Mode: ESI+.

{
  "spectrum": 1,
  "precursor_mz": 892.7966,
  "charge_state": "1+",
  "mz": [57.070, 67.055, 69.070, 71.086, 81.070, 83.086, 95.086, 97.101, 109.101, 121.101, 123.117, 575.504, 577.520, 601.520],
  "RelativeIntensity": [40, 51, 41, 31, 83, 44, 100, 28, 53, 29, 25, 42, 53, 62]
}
Ion formula probably C55H106NO7+. Retention time: 5.8 min.
Peak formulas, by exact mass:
- 577.520: C37H69O4+
- 575.504: C37H67O4+
- 123.117: C9H15+
- 121.101: C9H13+
- 109.101: C8H13+
- 97.101: C7H13+
- 95.086: C7H11+
- 83.086: C6H11+
- 81.070: C6H9+
- 71.086: C5H11+
- 69.070: C5H9+
- 67.055: C5H7+
- 57.070: C4H9+

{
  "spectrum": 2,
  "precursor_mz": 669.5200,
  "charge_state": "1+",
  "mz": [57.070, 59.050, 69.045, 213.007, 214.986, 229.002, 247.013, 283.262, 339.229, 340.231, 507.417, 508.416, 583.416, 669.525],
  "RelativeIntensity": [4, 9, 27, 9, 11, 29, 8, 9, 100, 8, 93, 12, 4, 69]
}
Fragments with one fitting formula: 69.045 C3H5N2+, 59.050 C3H7O+. No formula scored well. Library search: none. Retention time: 5.9 min.

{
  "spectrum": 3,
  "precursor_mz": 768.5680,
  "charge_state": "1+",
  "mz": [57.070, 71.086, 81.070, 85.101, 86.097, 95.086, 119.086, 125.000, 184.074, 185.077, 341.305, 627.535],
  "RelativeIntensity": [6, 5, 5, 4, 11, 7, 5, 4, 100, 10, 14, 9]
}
Fragments with one fitting formula: 95.086 C7H11+, 86.097 C5H12N+, 81.070 C6H9+, 71.086 C5H11+, 57.070 C4H9+. No formula scored well. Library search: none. Retention time: 5.9 min.

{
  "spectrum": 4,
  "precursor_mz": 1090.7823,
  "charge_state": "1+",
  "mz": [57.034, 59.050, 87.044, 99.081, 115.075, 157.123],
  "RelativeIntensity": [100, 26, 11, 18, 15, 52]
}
Fragments with one fitting formula: 87.044 C4H7O2+, 59.050 C3H7O+, 57.034 C3H5O+. No formula scored well. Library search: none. Retention time: 6.0 min.

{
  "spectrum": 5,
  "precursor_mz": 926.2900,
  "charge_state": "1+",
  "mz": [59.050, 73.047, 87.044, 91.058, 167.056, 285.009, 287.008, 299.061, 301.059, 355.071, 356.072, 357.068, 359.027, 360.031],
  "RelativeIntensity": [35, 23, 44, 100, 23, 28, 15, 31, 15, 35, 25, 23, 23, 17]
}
Fragments with one fitting formula: 87.044 C4H7O2+, 59.050 C3H7O+. No formula scored well. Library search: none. Retention time: 6.0 min.

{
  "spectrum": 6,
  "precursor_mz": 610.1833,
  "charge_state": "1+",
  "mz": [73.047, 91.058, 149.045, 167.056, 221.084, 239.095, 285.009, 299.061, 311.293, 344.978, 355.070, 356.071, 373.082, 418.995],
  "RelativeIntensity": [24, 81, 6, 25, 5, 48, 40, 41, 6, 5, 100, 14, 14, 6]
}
Likely siloxane background ion. Retention time: 6.1 min.

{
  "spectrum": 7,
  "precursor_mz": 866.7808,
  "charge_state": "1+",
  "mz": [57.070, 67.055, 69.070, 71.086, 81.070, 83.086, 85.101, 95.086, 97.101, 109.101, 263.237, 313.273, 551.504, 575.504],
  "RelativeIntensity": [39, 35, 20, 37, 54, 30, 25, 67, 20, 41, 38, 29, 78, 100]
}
Composition C53H104NO7+; not identified further. Likely class: Glycerolipids. Retention time: 6.1 min.
Peak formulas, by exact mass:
- 551.504: C35H67O4+
- 313.273: C19H37O3+
- 263.237: C18H31O+
- 109.101: C8H13+
- 97.101: C7H13+
- 95.086: C7H11+
- 85.101: C6H13+
- 83.086: C6H11+
- 81.070: C6H9+
- 71.086: C5H11+
- 69.070: C5H9+
- 67.055: C5H7+
- 57.070: C4H9+

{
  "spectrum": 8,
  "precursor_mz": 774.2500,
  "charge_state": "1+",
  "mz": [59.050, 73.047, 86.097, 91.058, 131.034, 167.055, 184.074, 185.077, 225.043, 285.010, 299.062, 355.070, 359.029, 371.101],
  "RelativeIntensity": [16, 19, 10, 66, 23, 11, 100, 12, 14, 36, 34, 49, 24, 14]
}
Likely siloxane background ion. Retention time: 6.1 min.

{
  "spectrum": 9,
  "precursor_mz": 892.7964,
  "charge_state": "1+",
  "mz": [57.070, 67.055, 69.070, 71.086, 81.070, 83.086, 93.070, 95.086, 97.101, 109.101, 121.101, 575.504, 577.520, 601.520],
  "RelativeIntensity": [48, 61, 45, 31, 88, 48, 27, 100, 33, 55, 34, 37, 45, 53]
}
Tentatively CCCCCC=CCC=CCCCCCCCC(=O)OCC(CO)OC(=O)CCCCCCCC(CCCCCCCCC)OC(=O)CCCCCCCCCCCCCCC or a related isomer (C55H102O7, [M+NH4]+). Retention time: 6.2 min.
Peak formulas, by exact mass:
- 577.520: C37H69O4+
- 575.504: C37H67O4+
- 121.101: C9H13+
- 109.101: C8H13+
- 97.101: C7H13+
- 95.086: C7H11+
- 93.070: C7H9+
- 83.086: C6H11+
- 81.070: C6H9+
- 71.086: C5H11+
- 69.070: C5H9+
- 67.055: C5H7+
- 57.070: C4H9+

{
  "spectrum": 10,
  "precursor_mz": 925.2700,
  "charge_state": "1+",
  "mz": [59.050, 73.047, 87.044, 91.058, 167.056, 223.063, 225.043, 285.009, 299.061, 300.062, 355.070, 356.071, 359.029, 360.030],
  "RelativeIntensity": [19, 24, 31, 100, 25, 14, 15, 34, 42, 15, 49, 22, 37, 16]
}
Likely siloxane background ion. Retention time: 6.2 min.

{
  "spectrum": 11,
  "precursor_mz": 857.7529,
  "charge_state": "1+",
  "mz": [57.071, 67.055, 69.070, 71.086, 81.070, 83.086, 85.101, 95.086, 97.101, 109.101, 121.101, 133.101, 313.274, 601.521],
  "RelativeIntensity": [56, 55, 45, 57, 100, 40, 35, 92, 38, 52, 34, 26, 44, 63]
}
Likely formula C55H100O6 ([M+H]+, ion C55H101O6+). Retention time: 6.3 min.
Peak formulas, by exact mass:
- 601.521: C39H69O4+
- 313.274: C19H37O3+
- 133.101: C10H13+
- 121.101: C9H13+
- 109.101: C8H13+
- 97.101: C7H13+
- 95.086: C7H11+
- 85.101: C6H13+
- 83.086: C6H11+
- 81.070: C6H9+
- 71.086: C5H11+
- 69.070: C5H9+
- 67.055: C5H7+
- 57.071: C4H9+

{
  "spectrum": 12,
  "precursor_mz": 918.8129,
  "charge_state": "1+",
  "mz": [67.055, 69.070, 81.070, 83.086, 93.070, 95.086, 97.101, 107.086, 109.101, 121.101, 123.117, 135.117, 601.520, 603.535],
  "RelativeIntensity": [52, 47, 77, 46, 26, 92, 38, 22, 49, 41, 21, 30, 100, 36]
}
Ion formula probably C57H108NO7+. Retention time: 6.3 min.
Peak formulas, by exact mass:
- 603.535: C39H71O4+
- 601.520: C39H69O4+
- 135.117: C10H15+
- 123.117: C9H15+
- 121.101: C9H13+
- 109.101: C8H13+
- 107.086: C8H11+
- 97.101: C7H13+
- 95.086: C7H11+
- 93.070: C7H9+
- 83.086: C6H11+
- 81.070: C6H9+
- 69.070: C5H9+
- 67.055: C5H7+

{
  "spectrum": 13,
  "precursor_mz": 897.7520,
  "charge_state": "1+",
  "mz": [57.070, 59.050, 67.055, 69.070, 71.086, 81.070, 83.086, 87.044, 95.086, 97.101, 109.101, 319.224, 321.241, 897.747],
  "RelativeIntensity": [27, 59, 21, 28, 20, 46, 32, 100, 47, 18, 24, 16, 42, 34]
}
Ion formula probably C55H102NaO7+. Retention time: 6.5 min.
Peak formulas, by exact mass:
- 897.747: C55H102NaO7+ (precursor)
- 321.241: C18H34NaO3+
- 319.224: C18H32NaO3+
- 109.101: C8H13+
- 97.101: C7H13+
- 95.086: C7H11+
- 87.044: C4H7O2+
- 83.086: C6H11+
- 81.070: C6H9+
- 71.086: C5H11+
- 69.070: C5H9+
- 67.055: C5H7+
- 59.050: C3H7O+
- 57.070: C4H9+

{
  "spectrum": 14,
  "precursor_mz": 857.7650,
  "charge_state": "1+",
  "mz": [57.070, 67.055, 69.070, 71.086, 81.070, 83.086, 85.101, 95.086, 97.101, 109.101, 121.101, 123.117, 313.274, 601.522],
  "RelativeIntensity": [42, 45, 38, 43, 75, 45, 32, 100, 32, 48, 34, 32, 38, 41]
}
Fragments with one fitting formula: 123.117 C9H15+, 121.101 C9H13+, 109.101 C8H13+, 97.101 C7H13+, 95.086 C7H11+, 85.101 C6H13+, 83.086 C6H11+, 81.070 C6H9+, 71.086 C5H11+, 69.070 C5H9+, 67.055 C5H7+, 57.070 C4H9+. No formula scored well. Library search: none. Retention time: 6.5 min.

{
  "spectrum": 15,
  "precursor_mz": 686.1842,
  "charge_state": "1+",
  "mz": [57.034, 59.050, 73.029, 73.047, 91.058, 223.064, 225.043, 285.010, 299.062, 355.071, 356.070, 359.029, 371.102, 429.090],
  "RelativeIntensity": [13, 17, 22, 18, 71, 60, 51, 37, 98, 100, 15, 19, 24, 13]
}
Likely siloxane background ion. Retention time: 6.6 min.

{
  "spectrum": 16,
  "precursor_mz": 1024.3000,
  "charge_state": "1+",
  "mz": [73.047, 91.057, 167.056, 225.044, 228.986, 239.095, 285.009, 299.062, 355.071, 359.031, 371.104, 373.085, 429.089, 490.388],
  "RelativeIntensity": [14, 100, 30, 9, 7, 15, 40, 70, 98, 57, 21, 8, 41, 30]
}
Likely siloxane background ion. Retention time: 6.6 min.

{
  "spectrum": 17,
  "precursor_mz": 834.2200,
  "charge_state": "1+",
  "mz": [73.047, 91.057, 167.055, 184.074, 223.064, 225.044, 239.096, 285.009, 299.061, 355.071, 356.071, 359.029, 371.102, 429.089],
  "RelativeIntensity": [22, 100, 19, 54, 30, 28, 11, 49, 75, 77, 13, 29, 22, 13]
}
Likely siloxane background ion. Retention time: 6.8 min.

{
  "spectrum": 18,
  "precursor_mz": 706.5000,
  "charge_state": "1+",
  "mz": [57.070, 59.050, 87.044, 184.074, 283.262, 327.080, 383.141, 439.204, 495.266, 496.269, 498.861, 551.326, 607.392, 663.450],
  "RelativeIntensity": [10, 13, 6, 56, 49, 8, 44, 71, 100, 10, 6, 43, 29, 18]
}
Fragments with one fitting formula: 87.044 C4H7O2+, 59.050 C3H7O+, 57.070 C4H9+. No formula scored well. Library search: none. Retention time: 6.8 min.

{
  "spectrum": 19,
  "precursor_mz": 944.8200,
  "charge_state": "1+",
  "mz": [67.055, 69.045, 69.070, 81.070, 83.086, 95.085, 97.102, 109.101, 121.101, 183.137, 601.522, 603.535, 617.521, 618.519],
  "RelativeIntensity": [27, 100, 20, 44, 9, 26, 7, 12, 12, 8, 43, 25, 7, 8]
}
Fragments with one fitting formula: 121.101 C9H13+, 109.101 C8H13+, 97.102 C7H13+, 95.085 C7H11+, 83.086 C6H11+, 81.070 C6H9+, 69.070 C5H9+, 69.045 C3H5N2+, 67.055 C5H7+. No formula scored well. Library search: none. Retention time: 6.8 min.

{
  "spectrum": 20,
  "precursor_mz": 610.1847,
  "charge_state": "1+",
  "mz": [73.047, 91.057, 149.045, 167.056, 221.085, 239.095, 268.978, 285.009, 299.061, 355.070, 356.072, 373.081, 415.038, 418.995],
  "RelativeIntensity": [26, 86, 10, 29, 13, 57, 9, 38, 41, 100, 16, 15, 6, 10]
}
Likely siloxane background ion. Retention time: 6.8 min.

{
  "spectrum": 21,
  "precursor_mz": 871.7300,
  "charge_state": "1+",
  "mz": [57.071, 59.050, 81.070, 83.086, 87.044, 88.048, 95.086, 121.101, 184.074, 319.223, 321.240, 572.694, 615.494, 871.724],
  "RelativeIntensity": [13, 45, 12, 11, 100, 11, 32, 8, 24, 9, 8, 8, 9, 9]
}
Fragments with one fitting formula: 121.101 C9H13+, 95.086 C7H11+, 87.044 C4H7O2+, 83.086 C6H11+, 81.070 C6H9+, 59.050 C3H7O+, 57.071 C4H9+. No formula scored well. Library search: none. Retention time: 6.9 min.

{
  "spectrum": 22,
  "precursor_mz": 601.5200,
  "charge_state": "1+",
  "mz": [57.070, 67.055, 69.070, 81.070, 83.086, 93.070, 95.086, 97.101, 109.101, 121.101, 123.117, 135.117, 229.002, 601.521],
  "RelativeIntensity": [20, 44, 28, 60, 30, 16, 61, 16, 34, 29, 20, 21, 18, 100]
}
Likely formula C39H70O5 ([M+H-H2O]+, ion C39H69O4+). Likely class: Glycerolipids. Retention time: 7.1 min.
Peak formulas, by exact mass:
- 601.521: C39H69O4+ (precursor)
- 135.117: C10H15+
- 123.117: C9H15+
- 121.101: C9H13+
- 109.101: C8H13+
- 97.101: C7H13+
- 95.086: C7H11+
- 93.070: C7H9+
- 83.086: C6H11+
- 81.070: C6H9+
- 69.070: C5H9+
- 67.055: C5H7+
- 57.070: C4H9+

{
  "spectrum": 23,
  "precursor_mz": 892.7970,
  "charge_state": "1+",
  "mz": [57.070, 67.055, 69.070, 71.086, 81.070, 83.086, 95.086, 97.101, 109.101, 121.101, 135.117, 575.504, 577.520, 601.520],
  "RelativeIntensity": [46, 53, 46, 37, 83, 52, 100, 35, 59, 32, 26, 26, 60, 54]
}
Tentatively CCCCCC=CCC=CCCCCCCCC(=O)OCC(CO)OC(=O)CCCCCCCC(CCCCCCCCC)OC(=O)CCCCCCCCCCCCCCC or a related isomer (C55H102O7, [M+NH4]+). Retention time: 7.2 min.
Peak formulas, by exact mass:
- 577.520: C37H69O4+
- 575.504: C37H67O4+
- 135.117: C10H15+
- 121.101: C9H13+
- 109.101: C8H13+
- 97.101: C7H13+
- 95.086: C7H11+
- 83.086: C6H11+
- 81.070: C6H9+
- 71.086: C5H11+
- 69.070: C5H9+
- 67.055: C5H7+
- 57.070: C4H9+

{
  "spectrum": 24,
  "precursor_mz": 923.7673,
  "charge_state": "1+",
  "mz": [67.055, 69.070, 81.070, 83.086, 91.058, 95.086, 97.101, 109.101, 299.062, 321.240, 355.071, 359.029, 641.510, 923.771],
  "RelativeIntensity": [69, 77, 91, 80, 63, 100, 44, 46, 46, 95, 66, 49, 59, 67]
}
Fragments with one fitting formula: 109.101 C8H13+, 97.101 C7H13+, 95.086 C7H11+, 83.086 C6H11+, 81.070 C6H9+, 69.070 C5H9+, 67.055 C5H7+. No formula scored well. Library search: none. Retention time: 7.2 min.

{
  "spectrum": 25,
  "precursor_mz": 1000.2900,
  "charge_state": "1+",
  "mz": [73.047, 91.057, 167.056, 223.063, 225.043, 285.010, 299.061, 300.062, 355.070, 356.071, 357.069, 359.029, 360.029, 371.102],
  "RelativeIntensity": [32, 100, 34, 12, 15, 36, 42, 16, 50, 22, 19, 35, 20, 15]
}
Likely siloxane background ion. Retention time: 7.3 min.

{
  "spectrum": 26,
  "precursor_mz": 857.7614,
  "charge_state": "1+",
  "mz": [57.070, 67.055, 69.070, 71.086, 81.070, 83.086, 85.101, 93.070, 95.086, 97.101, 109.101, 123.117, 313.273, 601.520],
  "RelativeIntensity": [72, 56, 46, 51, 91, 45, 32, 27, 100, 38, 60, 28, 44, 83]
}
Likely formula C55H100O6 ([M+H]+, ion C55H101O6+). Retention time: 7.3 min.
Peak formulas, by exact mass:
- 601.520: C39H69O4+
- 313.273: C19H37O3+
- 123.117: C9H15+
- 109.101: C8H13+
- 97.101: C7H13+
- 95.086: C7H11+
- 93.070: C7H9+
- 85.101: C6H13+
- 83.086: C6H11+
- 81.070: C6H9+
- 71.086: C5H11+
- 69.070: C5H9+
- 67.055: C5H7+
- 57.070: C4H9+

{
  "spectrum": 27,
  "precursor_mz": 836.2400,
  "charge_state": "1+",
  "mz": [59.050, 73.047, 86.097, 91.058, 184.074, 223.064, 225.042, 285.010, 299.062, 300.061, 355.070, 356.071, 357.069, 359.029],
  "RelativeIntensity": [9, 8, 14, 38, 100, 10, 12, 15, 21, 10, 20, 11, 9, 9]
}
Fragments with one fitting formula: 86.097 C5H12N+, 59.050 C3H7O+. No formula scored well. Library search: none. Retention time: 7.4 min.

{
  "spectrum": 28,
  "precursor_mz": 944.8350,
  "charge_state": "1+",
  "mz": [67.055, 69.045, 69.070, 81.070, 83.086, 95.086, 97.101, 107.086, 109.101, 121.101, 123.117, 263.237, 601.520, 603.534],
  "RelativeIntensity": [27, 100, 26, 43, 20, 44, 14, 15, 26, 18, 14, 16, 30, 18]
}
Fragments with one fitting formula: 123.117 C9H15+, 121.101 C9H13+, 109.101 C8H13+, 107.086 C8H11+, 97.101 C7H13+, 95.086 C7H11+, 83.086 C6H11+, 81.070 C6H9+, 69.070 C5H9+, 69.045 C3H5N2+, 67.055 C5H7+. No formula scored well. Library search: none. Retention time: 7.4 min.

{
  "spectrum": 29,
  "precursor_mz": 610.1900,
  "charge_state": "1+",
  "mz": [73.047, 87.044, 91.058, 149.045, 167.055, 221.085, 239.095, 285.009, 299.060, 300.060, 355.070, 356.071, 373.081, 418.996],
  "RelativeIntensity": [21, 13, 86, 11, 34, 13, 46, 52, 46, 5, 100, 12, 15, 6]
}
Likely siloxane background ion. Retention time: 7.4 min.

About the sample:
Sample origin: Homo sapiens
MS platform: Q Exactive
Preparation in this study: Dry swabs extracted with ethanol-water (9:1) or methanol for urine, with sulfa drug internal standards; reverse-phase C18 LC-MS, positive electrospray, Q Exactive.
Run details: method: C18 positive ESI, Q Exactive
Study: Amerindians UrbanizationGradient
Repository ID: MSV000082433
